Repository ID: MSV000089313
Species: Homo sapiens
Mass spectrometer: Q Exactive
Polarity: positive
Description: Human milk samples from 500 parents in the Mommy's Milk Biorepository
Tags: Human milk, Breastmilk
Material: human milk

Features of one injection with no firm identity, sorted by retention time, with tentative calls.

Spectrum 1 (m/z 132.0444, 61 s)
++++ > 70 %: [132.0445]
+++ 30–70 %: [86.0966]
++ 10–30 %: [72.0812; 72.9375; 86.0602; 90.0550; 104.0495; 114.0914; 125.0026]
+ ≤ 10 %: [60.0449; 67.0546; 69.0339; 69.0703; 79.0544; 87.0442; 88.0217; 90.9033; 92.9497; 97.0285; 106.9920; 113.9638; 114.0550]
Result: Tentative composition C8H6NO+. Another ion of the same compound would help confirm this.

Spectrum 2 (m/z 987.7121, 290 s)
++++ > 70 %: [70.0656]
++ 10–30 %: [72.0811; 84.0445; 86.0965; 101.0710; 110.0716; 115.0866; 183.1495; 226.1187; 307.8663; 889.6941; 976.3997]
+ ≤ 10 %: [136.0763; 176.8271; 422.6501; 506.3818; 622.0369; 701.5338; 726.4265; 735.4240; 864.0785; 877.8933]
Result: Small ions: 136.0763 C8H10NO+, 115.0866 C5H11N2O+, 110.0716 C5H8N3+, 101.0710 C4H9N2O+, 86.0965 C5H12N+, 84.0445 C4H6NO+, 72.0811 C4H10N+, 70.0656 C4H8N+. Often a marker: 86.0965 (leucine or isoleucine immonium), 84.0445 (glutamate or glutamine fragment), 70.0656 (proline immonium); isomers are possible.

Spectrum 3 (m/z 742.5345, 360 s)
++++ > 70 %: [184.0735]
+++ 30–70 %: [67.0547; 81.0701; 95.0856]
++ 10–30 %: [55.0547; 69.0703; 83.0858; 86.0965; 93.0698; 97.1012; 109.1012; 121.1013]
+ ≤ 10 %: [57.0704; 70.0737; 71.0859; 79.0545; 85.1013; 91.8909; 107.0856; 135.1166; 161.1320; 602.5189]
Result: Small ions: 135.1166 C10H15+, 121.1013 C9H13+, 109.1012 C8H13+, 107.0856 C8H11+, 97.1012 C7H13+, 95.0856 C7H11+, 93.0698 C7H9+, 86.0965 C5H12N+, 85.1013 C6H13+, 83.0858 C6H11+, 81.0701 C6H9+, 79.0545 C6H7+, 71.0859 C5H11+, 69.0703 C5H9+, 67.0547 C5H7+, 57.0704 C4H9+, 55.0547 C4H7+.

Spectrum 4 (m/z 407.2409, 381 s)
++++ > 70 %: [89.0598; 195.1229 [C8H19O5+]]
+++ 30–70 %: [133.0861]
++ 10–30 %: [407.2406 [C21H36NaO6+ (precursor)]]
+ ≤ 10 %: [57.0704 [C4H9+]; 71.0859 [C5H11+]; 73.0288; 85.1014; 107.0704 [C4H11O3+]; 149.0237 [C8H5O3+]; 151.0966 [C6H15O4+]; 177.1125]
Result: C21H36NaO6+; most likely C21H36O6 as [M+Na]+. No structure assigned. Another ion of the same compound would help confirm this.

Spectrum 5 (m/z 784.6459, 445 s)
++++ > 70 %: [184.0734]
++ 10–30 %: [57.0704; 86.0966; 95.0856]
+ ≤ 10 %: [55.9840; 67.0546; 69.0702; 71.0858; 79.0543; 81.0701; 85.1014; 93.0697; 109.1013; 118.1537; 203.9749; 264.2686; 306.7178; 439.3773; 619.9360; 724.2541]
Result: Small ions: 109.1013 C8H13+, 95.0856 C7H11+, 86.0966 C5H12N+, 85.1014 C6H13+, 81.0701 C6H9+, 79.0543 C6H7+, 71.0858 C5H11+, 67.0546 C5H7+, 57.0704 C4H9+.

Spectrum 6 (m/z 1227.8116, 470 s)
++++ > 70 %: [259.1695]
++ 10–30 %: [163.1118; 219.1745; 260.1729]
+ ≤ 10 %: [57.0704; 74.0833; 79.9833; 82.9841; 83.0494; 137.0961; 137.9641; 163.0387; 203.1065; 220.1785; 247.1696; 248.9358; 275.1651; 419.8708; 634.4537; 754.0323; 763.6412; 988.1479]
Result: Small ions: 163.1118 C11H15O+, 137.0961 C9H13O+, 83.0494 C5H7O+, 57.0704 C4H9+.

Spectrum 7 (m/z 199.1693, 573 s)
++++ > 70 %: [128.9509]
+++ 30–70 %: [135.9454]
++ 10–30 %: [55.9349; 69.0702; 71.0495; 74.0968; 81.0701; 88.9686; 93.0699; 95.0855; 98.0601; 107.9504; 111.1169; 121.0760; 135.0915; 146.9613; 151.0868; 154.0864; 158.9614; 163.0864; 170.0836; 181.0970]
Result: C12H23O2+; most likely C12H22O2 as [M+H]+. No structure assigned. Much of the strong signal is not assigned to this ion.
